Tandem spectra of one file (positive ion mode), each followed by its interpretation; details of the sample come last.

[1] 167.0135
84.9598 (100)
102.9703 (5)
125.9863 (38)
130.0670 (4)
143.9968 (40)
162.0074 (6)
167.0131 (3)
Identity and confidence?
Likely inorganic or metal-containing ion. Estimated probability 0.80. Eluted at 44 s.

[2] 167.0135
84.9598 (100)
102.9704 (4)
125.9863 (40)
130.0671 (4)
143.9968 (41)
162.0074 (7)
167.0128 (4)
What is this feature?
Likely inorganic or metal-containing ion. Estimated probability 0.80. Eluted at 48 s.

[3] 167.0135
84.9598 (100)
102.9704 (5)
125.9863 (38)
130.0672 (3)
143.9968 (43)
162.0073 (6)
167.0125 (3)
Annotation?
Likely inorganic or metal-containing ion. Estimated probability 0.80. Eluted at 55 s.

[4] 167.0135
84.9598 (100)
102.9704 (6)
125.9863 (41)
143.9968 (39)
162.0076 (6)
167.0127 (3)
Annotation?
Likely inorganic or metal-containing ion. Estimated probability 0.80. Eluted at 56 s.

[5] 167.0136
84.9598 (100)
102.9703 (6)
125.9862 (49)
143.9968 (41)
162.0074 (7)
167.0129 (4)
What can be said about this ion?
Likely inorganic or metal-containing ion. Estimated probability 0.80. Eluted at 62 s.

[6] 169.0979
70.0653 (48) [C4H8N+]
84.9598 (7)
98.0603 (14) [C5H8NO+]
113.1078 (4) [C6H13N2+]
125.0175 (3)
125.1077 (7) [C7H13N2+]
126.9898 (4)
137.9878 (4)
141.1025 (74) [C7H13N2O+]
169.0973 (100) [C8H13N2O2+ (precursor)]
What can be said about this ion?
[M+H]+ of C8H12N2O2; best candidate, uncertain: Cyclo(-Ala-Pro), CC1N=C(O)C2CCCN2C1=O. Likely class: Carboxylic acids and derivatives. Estimated probability 0.66. Eluted at 117 s.
Possible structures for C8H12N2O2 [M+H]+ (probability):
- Cyclo(-Ala-Pro), CC1N=C(O)C2CCCN2C1=O: 0.66
- CC1C(=O)NC(=O)C2CCCN12: 0.03
- something else: 0.31

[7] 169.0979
70.0653 (47) [C4H8N+]
88.0838 (2)
89.9443 (4)
96.0811 (3) [C6H10N+]
98.0602 (16) [C5H8NO+]
121.0760 (3) [C7H9N2+]
125.1074 (5) [C7H13N2+]
141.1024 (67) [C7H13N2O+]
146.9894 (2)
169.0972 (100) [C8H13N2O2+ (precursor)]
Which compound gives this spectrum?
[M+H]+ of C8H12N2O2; best candidate, uncertain: Cyclo(-Ala-Pro), CC1N=C(O)C2CCCN2C1=O. Likely class: Carboxylic acids and derivatives. Estimated probability 0.67. Eluted at 120 s.
Possible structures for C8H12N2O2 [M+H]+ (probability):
- Cyclo(-Ala-Pro), CC1N=C(O)C2CCCN2C1=O: 0.67
- CC1C(=O)NC(=O)C2CCCN12: 0.03
- something else: 0.30

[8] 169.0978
70.0652 (39) [C4H8N+]
71.0165 (3)
89.9465 (3)
96.0810 (4) [C6H10N+]
98.0602 (19) [C5H8NO+]
121.0764 (4) [C7H9N2+]
124.0759 (4) [C7H10NO+]
125.1074 (7) [C7H13N2+]
141.1023 (68) [C7H13N2O+]
169.0971 (100) [C8H13N2O2+ (precursor)]
What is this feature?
[M+H]+ of C8H12N2O2; best candidate, uncertain: Cyclo(-Ala-Pro), CC1N=C(O)C2CCCN2C1=O. Likely class: Carboxylic acids and derivatives. Estimated probability 0.68. Eluted at 123 s.
Possible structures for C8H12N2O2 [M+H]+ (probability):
- Cyclo(-Ala-Pro), CC1N=C(O)C2CCCN2C1=O: 0.68
- CC1C(=O)NC(=O)C2CCCN12: 0.03
- something else: 0.29

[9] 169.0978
64.0846 (4)
70.0652 (35) [C4H8N+]
89.9428 (6)
96.0804 (4) [C6H10N+]
98.0601 (12) [C5H8NO+]
121.0762 (15) [C7H9N2+]
128.0275 (4)
141.1024 (57) [C7H13N2O+]
165.0069 (8)
169.0972 (100) [C8H13N2O2+ (precursor)]
What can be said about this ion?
[M+H]+ of C8H12N2O2; best candidate, uncertain: Cyclo(-Ala-Pro), CC1N=C(O)C2CCCN2C1=O. Likely class: Carboxylic acids and derivatives. Estimated probability 0.65. Eluted at 129 s.
Possible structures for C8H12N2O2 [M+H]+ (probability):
- Cyclo(-Ala-Pro), CC1N=C(O)C2CCCN2C1=O: 0.65
- CC1C(=O)NC(=O)C2CCCN12: 0.03
- something else: 0.32

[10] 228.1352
85.0398 (13) [C3H5N2O+]
96.0807 (5) [C6H10N+]
113.1074 (14) [C6H13N2+]
136.8227 (4)
141.1022 (100) [C7H13N2O+]
143.9709 (4)
147.8977 (4)
158.1297 (4) [C7H16N3O+]
169.0970 (58) [C8H13N2O2+]
195.9661 (4)
What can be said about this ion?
C10H18N3O3+; most likely C10H17N3O3 as [M+H]+. No structure assigned. Likely class: Carboxylic acids and derivatives. Estimated probability 0.83. Eluted at 163 s.
Possible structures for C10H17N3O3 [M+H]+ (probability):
- CC(C)CC1NC(=O)C(CC(N)=O)NC1=O: 0.25
- Cordycedipeptide A, CCC(C)C1NC(=O)C(CC(N)=O)NC1=O: 0.07
- something else: 0.68

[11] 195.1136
52.0519 (4)
63.0710 (4)
70.0652 (100) [C4H8N+]
89.9435 (5)
91.9894 (4)
98.0601 (7) [C5H8NO+]
125.0709 (4) [C6H9N2O+]
151.1224 (9) [C9H15N2+]
172.0688 (5)
195.1126 (50) [C10H15N2O2+ (precursor)]
Which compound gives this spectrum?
Ion formula probably C10H15N2O2+. This spectrum alone may not be enough to confirm it. Estimated probability 0.84. Eluted at 167 s.
Possible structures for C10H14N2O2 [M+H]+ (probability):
- O=C1C2CCCN2C(=O)C2CCCN12: 0.45
- something else: 0.55

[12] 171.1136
72.0808 (33) [C4H10N+]
88.9526 (9)
89.9437 (7)
98.0967 (26) [C6H12N+]
111.1124 (6)
126.0915 (54) [C7H12NO+]
128.9512 (9)
129.9795 (6)
134.0804 (6)
143.1180 (100) [C7H15N2O+]
What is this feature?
C8H15N2O2+; most likely C8H14N2O2 as [M+H]+. No structure assigned. Likely class: Carboxylic acids and derivatives. Estimated probability 0.77. Eluted at 179 s.
Possible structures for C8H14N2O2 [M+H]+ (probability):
- 2-methyl-5-propan-2-yl-2,5-dihydropyrazine-3,6-diol, CC1N=C(O)C(C(C)C)N=C1O: 0.43
- 3-ethyl-3,6-dimethylpiperazine-2,5-dione, CCC1(C)NC(=O)C(C)NC1=O: 0.05
- something else: 0.52

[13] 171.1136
72.0809 (29) [C4H10N+]
76.9076 (4)
85.9773 (4)
88.9526 (6)
89.9425 (4)
98.0966 (17) [C6H12N+]
126.0916 (37) [C7H12NO+]
128.9505 (6)
143.1180 (100) [C7H15N2O+]
143.8820 (6)
Annotation?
C8H15N2O2+; most likely C8H14N2O2 as [M+H]+. No structure assigned. This scan alone may not settle the call. Estimated probability 0.90. Eluted at 186 s.
Possible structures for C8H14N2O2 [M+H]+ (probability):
- 5,5-diethyl-1,3-diazinane-4,6-dione, CCC1(CC)C(=O)NCNC1=O: 0.12
- 3,3-diethylpiperazine-2,5-dione, CCC1(CC)NC(=O)CNC1=O: 0.06
- 3-(2-methylpropyl)piperazine-2,5-dione, CC(C)CC1NC(=O)CNC1=O: 0.04
- 3,3-diethylpiperazine-2,6-dione, CCC1(CC)NCC(=O)NC1=O: 0.03
- something else: 0.75

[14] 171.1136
61.9808 (7)
86.0967 (24) [C5H12N+]
87.0555 (8) [C3H7N2O+]
98.0965 (23) [C6H12N+]
108.0810 (9) [C7H10N+]
114.0917 (15) [C6H12NO+]
115.0504 (12) [C4H7N2O2+]
126.0915 (100) [C7H12NO+]
143.1181 (45) [C7H15N2O+]
161.0301 (9)
Best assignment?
C8H15N2O2+; most likely C8H14N2O2 as [M+H]+. No structure assigned. Likely class: Carboxylic acids and derivatives. Estimated probability 0.85. Eluted at 237 s.
Possible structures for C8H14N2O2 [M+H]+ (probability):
- 3-(2-methylpropyl)piperazine-2,5-dione, CC(C)CC1NC(=O)CNC1=O: 0.05
- 3,3-diethylpiperazine-2,5-dione, CCC1(CC)NC(=O)CNC1=O: 0.04
- CCC(C)C1NC(=O)CNC1=O: 0.04
- 3-butan-2-ylpiperazine-2,6-dione, CCC(C)C1NCC(=O)NC1=O: 0.04
- 3-methyl-3-propan-2-ylpiperazine-2,5-dione, CC(C)C1(C)NC(=O)CNC1=O: 0.03
- something else: 0.80

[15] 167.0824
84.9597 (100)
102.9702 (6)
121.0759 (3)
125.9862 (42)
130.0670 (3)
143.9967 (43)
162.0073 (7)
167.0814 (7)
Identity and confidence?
Ion formula probably C8H11N2O2+. This spectrum alone may not be enough to confirm it. Some main peaks are unassigned, so the spectrum may be mixed. Eluted at 250 s.

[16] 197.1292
72.0808 (13) [C4H10N+]
73.0843 (9)
111.1173 (7) [C8H15+]
125.0711 (44) [C6H9N2O+]
125.1154 (13)
142.1420 (8)
153.1023 (100) [C8H13N2O+]
158.0030 (56)
170.1368 (66)
176.0134 (20)
Annotation?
Ion formula probably C10H17N2O2+. Estimated probability 0.69. Eluted at 257 s.

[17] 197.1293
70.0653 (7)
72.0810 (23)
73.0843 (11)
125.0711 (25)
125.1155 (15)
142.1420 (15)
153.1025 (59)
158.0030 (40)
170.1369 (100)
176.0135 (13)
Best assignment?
Ion formula probably C10H17N2O2+. Some main peaks are unassigned, so the spectrum may be mixed. Eluted at 260 s.

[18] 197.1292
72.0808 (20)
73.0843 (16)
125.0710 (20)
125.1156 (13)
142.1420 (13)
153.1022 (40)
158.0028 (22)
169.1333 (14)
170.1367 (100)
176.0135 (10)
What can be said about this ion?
Ion formula probably C10H17N2O2+. Some main peaks are unassigned, so the spectrum may be mixed. Eluted at 263 s.

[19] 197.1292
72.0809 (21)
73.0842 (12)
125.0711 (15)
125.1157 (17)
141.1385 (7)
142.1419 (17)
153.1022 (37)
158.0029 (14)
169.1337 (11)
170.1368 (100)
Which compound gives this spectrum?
Ion formula probably C10H17N2O2+. Some main peaks are unassigned, so the spectrum may be mixed. Eluted at 264 s.

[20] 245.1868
69.0699 (7) [C5H9+]
86.0966 (85) [C5H12N+]
126.8958 (2)
130.0652 (4) [C9H8N+]
132.1021 (16) [C6H14NO2+]
143.8833 (2)
197.1283 (3)
198.1317 (20)
199.1804 (100) [C11H23N2O+]
203.0816 (5)
What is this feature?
[M+H]+ of C12H24N2O3; a weak lead is Isoleucylisoleucine, CCC(C)C(N)C(=O)NC(C(=O)O)C(C)CC or something close to it. Likely class: Carboxylic acids and derivatives. Estimated probability 0.50. Eluted at 287 s.
Possible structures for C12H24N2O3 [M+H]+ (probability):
- H-Leu-Ile-OH, CCC(C)C(NC(=O)C(N)CC(C)C)C(=O)O: 0.07
- Isoleucylisoleucine, CCC(C)C(N)C(=O)NC(C(=O)O)C(C)CC: 0.07
- Leucylleucine, CC(C)CC(N)C(=O)NC(CC(C)C)C(=O)O: 0.05
- H-Ile-Leu-OH, CCC(C)C(N)C(=O)NC(CC(C)C)C(=O)O: 0.04
- something else: 0.77

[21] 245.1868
69.0700 (6) [C5H9+]
86.0965 (82) [C5H12N+]
89.9414 (3)
121.0652 (2)
130.0652 (10) [C9H8N+]
132.1021 (16) [C6H14NO2+]
181.2314 (2)
198.1316 (39)
199.1804 (100) [C11H23N2O+]
203.0817 (7)
Best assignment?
[M+H]+ of C12H24N2O3; a weak lead is Isoleucylisoleucine, CCC(C)C(N)C(=O)NC(C(=O)O)C(C)CC or something close to it. Likely class: Carboxylic acids and derivatives. Estimated probability 0.50. Eluted at 290 s.
Possible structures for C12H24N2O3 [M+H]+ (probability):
- H-Leu-Ile-OH, CCC(C)C(NC(=O)C(N)CC(C)C)C(=O)O: 0.07
- Isoleucylisoleucine, CCC(C)C(N)C(=O)NC(C(=O)O)C(C)CC: 0.07
- Leucylleucine, CC(C)CC(N)C(=O)NC(CC(C)C)C(=O)O: 0.05
- H-Ile-Leu-OH, CCC(C)C(N)C(=O)NC(CC(C)C)C(=O)O: 0.04
- something else: 0.77

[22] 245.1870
69.0701 (6) [C5H9+]
86.0966 (100) [C5H12N+]
89.9427 (5)
124.0624 (3)
130.0650 (4)
132.1021 (16) [C6H14NO2+]
191.7678 (3)
197.1286 (11) [C10H17N2O2+]
198.1316 (75)
199.1804 (58) [C11H23N2O+]
Identity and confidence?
C12H25N2O3+; most likely C12H24N2O3 as [M+H]+. No structure assigned. Likely class: Carboxylic acids and derivatives. This scan alone may not settle the call. Estimated probability 0.92. Eluted at 329 s.
Possible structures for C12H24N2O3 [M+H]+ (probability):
- Isoleucylisoleucine, CCC(C)C(N)C(=O)NC(C(=O)O)C(C)CC: 0.05
- Leucylleucine, CC(C)CC(N)C(=O)NC(CC(C)C)C(=O)O: 0.05
- something else: 0.90

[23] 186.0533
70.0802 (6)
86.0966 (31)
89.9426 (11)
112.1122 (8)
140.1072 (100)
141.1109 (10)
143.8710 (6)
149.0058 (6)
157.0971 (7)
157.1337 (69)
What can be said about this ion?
Ion formula probably C9H9NNaO2+. This ion alone may not settle the call. Some main peaks are unassigned, so the spectrum may be mixed. Eluted at 340 s.

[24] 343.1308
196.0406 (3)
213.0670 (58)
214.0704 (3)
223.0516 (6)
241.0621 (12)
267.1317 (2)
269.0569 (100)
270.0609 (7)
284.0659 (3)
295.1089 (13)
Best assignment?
Ranked ion formulas (unconfirmed): C18H19N2O5+, score 0.43. Eluted at 346 s.

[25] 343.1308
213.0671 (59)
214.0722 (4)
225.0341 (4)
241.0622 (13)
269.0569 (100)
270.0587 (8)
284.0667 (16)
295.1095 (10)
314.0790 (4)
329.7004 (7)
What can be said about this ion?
Ranked ion formulas (unconfirmed): C18H19N2O5+, score 0.24; C16H24O6P+, score 0.12. Eluted at 350 s.

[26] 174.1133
72.0447 (3)
86.0967 (100) [C5H12N+]
128.1073 (90) [C7H14NO+]
132.1023 (40) [C6H14NO2+]
Which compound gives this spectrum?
[M+H]+ of C8H15NO3; a weak lead is N-acetyl-l-leucine, CC(=O)NC(CC(C)C)C(=O)O or something close to it. Likely class: Carboxylic acids and derivatives. Estimated probability 0.63. Eluted at 380 s.
Possible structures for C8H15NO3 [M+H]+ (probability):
- N-acetyl-l-leucine, CC(=O)NC(CC(C)C)C(=O)O: 0.63
- N-Acetyl-allo-isoleucine, CCC(C)C(NC(C)=O)C(=O)O: 0.06
- N-acetyl-d-norleucine, CCCCC(NC(C)=O)C(=O)O: 0.06
- something else: 0.25

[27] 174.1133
72.0447 (3)
86.0967 (100) [C5H12N+]
128.1073 (91) [C7H14NO+]
132.1023 (39) [C6H14NO2+]
Best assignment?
[M+H]+ of C8H15NO3; a weak lead is N-acetyl-l-leucine, CC(=O)NC(CC(C)C)C(=O)O or something close to it. Likely class: Carboxylic acids and derivatives. Estimated probability 0.63. Eluted at 386 s.
Possible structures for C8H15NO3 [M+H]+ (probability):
- N-acetyl-l-leucine, CC(=O)NC(CC(C)C)C(=O)O: 0.63
- N-Acetyl-allo-isoleucine, CCC(C)C(NC(C)=O)C(=O)O: 0.06
- N-acetyl-d-norleucine, CCCCC(NC(C)=O)C(=O)O: 0.06
- something else: 0.25

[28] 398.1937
104.0708 (12) [C4H10NO2+]
122.0816 (100) [C4H12NO3+]
125.9770 (4)
177.8746 (5)
204.0414 (4) [C9H6N3O3+]
284.0658 (10)
337.9796 (4)
373.4101 (5)
389.7720 (8)
389.7950 (4)
Annotation?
Ion formula probably C18H28N3O7+. Estimated probability 0.55. Eluted at 390 s.

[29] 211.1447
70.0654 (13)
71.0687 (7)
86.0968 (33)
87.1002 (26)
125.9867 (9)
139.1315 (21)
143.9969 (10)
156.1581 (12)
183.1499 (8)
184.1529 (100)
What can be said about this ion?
C11H19N2O2+; most likely C11H18N2O2 as [M+H]+. No structure assigned. Some main peaks are unassigned, so the spectrum may be mixed. Eluted at 396 s.

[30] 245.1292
73.8827 (3)
89.9407 (4)
120.0810 (100) [C8H10N+]
121.0842 (3)
125.9092 (3)
131.0497 (5) [C9H7O+]
142.9461 (3)
172.1127 (5) [C12H14N+]
217.1336 (58) [C13H17N2O+]
218.1369 (5)
Best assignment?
C14H17N2O2+; most likely C14H16N2O2 as [M+H]+. No structure assigned. Likely class: Carboxylic acids and derivatives. This scan alone may not settle the call. Estimated probability 0.78. Eluted at 450 s.
Possible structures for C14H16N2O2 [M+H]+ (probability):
- cyclo(L-Phe-D-Pro), O=C1NC(Cc2ccccc2)C(=O)N2CCCC12: 0.31
- something else: 0.69

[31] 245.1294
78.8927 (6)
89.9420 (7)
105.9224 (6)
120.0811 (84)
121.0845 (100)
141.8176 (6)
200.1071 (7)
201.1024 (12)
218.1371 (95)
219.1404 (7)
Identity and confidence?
Composition C14H17N2O2+; not identified further. This scan alone may not settle the call. Some main peaks are unassigned, so the spectrum may be mixed. Eluted at 462 s.

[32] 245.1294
120.0814 (20) [C8H10N+]
121.0846 (34)
130.0658 (9) [C9H8N+]
143.8772 (8)
187.0871 (15) [C11H11N2O+]
188.0714 (19) [C11H10NO2+]
201.1027 (100) [C12H13N2O+]
205.0972 (23) [C11H13N2O2+]
218.1373 (29)
224.0455 (10)
Best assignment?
Likely cyclo(L-Phe-D-Pro), O=C1NC(Cc2ccccc2)C(=O)N2CCCC12 or a close isomer (C14H16N2O2, [M+H]+). Likely class: Carboxylic acids and derivatives. This scan alone may not settle the call. Estimated probability 0.89. Eluted at 482 s.
Possible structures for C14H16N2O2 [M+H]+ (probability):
- cyclo(L-Phe-D-Pro), O=C1NC(Cc2ccccc2)C(=O)N2CCCC12: 0.89
- something else: 0.11

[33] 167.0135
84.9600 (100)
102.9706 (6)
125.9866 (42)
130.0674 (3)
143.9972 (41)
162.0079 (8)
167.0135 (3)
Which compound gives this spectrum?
Likely inorganic or metal-containing ion. Estimated probability 0.80. Eluted at 486 s.

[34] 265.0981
89.9442 (7)
125.9062 (5)
146.1876 (5)
202.1995 (5)
206.0837 (100) [C14H10N2+•]
207.0850 (5)
207.0921 (31) [C14H11N2+]
219.0915 (15) [C15H11N2+]
235.0865 (14) [C15H11N2O+]
265.0975 (29) [C16H13N2O2+ (precursor)]
Best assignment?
[M+H]+ of C16H12N2O2; best candidate, uncertain: Perlolyrine, OCc1ccc(-c2nccc3c2[nH]c2ccccc23)o1. Estimated probability 0.67. Eluted at 499 s.
Possible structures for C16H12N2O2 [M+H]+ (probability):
- Perlolyrine, OCc1ccc(-c2nccc3c2[nH]c2ccccc23)o1: 0.67
- [2-(9H-pyrido[3,4-b]indol-1-yl)furan-3-yl]methanol, OCc1ccoc1-c1nccc2c1[nH]c1ccccc12: 0.05
- OCc1ccc(-c2nccc3[nH]c4ccccc4c23)o1: 0.04
- something else: 0.24

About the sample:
Study organism: Actinobacteria
Preparation in this study: Bacterial isolates cultured, extracted, and analysed by LC-MS on a Thermo Exactive mass spectrometer with Dionex UltiMate 3000 U-HPLC.
Study design: Actinobacteria isolated from ancient polar environments were cultured and their extracts profiled by LC-MS to assess specialized metabolite potential. Each isolate has two runs, and the study compares metabolite profiles across isolates and taxa.
Study: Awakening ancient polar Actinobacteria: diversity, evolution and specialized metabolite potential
